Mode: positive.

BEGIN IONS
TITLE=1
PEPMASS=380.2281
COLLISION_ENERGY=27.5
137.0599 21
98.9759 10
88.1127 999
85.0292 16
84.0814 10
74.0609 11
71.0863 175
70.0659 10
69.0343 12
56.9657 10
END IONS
Formula candidates: C17H34NO8+ 0.61. Small ions: 88.1127 C5H14N+.

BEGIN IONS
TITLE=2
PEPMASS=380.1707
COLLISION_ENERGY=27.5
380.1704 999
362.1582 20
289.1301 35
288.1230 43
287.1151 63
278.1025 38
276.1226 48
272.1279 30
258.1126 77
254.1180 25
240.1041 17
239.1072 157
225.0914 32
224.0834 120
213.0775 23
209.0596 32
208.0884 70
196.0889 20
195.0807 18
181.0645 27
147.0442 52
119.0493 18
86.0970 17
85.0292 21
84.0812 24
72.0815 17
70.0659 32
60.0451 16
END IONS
Small ions: 86.0970 C5H12N+, 84.0812 C5H10N+, 72.0815 C4H10N+. Often a marker: 84.0812 (lysine or pipecolate immonium); isomers are possible.

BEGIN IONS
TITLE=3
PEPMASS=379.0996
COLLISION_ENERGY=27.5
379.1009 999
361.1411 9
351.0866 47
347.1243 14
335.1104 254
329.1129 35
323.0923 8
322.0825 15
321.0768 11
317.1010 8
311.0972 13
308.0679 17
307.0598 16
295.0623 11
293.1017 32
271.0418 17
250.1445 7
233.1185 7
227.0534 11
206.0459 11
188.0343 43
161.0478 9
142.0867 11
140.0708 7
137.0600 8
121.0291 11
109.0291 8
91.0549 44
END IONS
Tentatively O=C(O)CC(=O)OCC1OC(OCc2ccccc2)C(O)C(O)C1O or a related isomer (C16H20O9, [M+Na]+).
Structure candidates for C16H20O9 [M+Na]+, most likely first: O=C(O)CC(=O)OCC1OC(OCc2ccccc2)C(O)C(O)C1O (52%) | none of these (48%)
Annotated peaks: 91.0549 C7H7+ | 121.0291 C7H5O2+ | 227.0534 C8H12NaO6+ loss of C8H8O3 | 271.0418 C9H12NaO8+ loss of C7H8O | 293.1017 C15H17O6+ loss of CH3NaO3 | 335.1104 C15H20NaO7+ loss of CO2 | 379.1009 C16H20NaO9+ precursor

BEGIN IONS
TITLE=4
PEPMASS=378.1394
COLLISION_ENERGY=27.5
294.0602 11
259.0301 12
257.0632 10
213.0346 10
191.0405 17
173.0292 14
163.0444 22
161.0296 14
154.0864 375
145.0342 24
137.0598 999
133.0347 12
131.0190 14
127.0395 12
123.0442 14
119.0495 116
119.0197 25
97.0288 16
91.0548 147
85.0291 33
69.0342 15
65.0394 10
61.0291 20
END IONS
Best ion formula, uncertain: C15H24NO10+.
Annotated peaks: 91.0548 C7H7+ | 119.0495 C8H7O+ | 137.0598 C8H9O2+ | 154.0864 C8H12NO2+

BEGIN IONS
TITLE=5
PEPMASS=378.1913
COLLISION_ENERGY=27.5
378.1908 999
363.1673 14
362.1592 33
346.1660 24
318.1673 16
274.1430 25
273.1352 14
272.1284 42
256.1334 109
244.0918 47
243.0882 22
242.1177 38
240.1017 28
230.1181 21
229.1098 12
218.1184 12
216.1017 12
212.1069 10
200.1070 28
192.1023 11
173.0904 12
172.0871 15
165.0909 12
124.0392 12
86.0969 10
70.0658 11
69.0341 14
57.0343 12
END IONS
Likely formula C20H27NO6 ([M+H]+, ion C20H28NO6+).
Annotated peaks: 57.0343 C3H5O+ | 69.0341 C4H5O+ | 70.0658 C4H8N+ | 86.0969 C5H12N+ | 124.0392 C6H6NO2+ | 165.0909 C10H13O2+ | 192.1023 C11H14NO2+ loss of C9H14O4 | 200.1070 C13H14NO+ loss of C7H14O5 | 212.1069 C14H14NO+ loss of C6H14O5 | 216.1017 C13H14NO2+ loss of C7H14O4 | 218.1184 C13H16NO2+ loss of C7H12O4 | 229.1098 C14H15NO2+• | 230.1181 C14H16NO2+ loss of C6H12O4 | 242.1177 C15H16NO2+ loss of C5H12O4 | 256.1334 C16H18NO2+ loss of C4H10O4 | 272.1284 C16H18NO3+ loss of C4H10O3 | 273.1352 C16H19NO3+• | 274.1430 C16H20NO3+ loss of C4H8O3 | 346.1660 C19H24NO5+ loss of CH4O | 362.1592 C19H24NO6+ loss of CH4 | 363.1673 C19H25NO6+• | 378.1908 C20H28NO6+ precursor

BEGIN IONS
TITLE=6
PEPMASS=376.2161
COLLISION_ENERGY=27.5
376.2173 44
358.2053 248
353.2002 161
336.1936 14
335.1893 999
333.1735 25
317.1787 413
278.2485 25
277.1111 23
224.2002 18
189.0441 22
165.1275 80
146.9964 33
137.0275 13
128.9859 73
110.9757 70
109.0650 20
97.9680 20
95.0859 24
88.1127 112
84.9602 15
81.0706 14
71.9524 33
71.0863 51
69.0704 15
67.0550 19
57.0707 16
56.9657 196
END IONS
Formula candidates: C18H34NO5S+ 0.21. Mass differences fit H2O to 358.2053. Small ions: 165.1275 C11H17O+, 88.1127 C5H14N+.

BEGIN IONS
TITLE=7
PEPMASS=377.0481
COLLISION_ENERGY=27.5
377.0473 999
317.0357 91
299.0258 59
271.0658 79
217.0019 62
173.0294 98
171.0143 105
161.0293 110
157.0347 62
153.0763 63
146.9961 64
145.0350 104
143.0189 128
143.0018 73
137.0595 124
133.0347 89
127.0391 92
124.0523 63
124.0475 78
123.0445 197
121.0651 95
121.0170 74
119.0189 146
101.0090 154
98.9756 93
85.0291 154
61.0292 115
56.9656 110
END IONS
Small ions: 127.0391 C6H7O3+, 123.0445 C7H7O2+, 121.0651 C8H9O+, 85.0291 C4H5O2+.

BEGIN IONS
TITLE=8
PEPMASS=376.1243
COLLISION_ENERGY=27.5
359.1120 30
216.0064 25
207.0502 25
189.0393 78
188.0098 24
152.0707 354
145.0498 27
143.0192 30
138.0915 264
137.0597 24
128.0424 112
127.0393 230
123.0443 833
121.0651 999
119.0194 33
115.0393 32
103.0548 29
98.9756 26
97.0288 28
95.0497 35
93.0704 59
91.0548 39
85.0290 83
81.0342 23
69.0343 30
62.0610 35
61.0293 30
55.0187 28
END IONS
Best ion formula, uncertain: C15H22NO10+.
Annotated peaks: 85.0290 C4H5O2+ | 93.0704 C7H9+ | 121.0651 C8H9O+ | 123.0443 C7H7O2+ | 127.0393 C6H7O3+ | 138.0915 C8H12NO+ | 152.0707 C8H10NO2+ | 189.0393 C7H9O6+ loss of C8H13NO4

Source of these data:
Study organism: Erythrina variegata
MS platform: Q Exactive
Dataset: Reference metabolome of Erythrina variegata, several tissues, redundant spectra removed
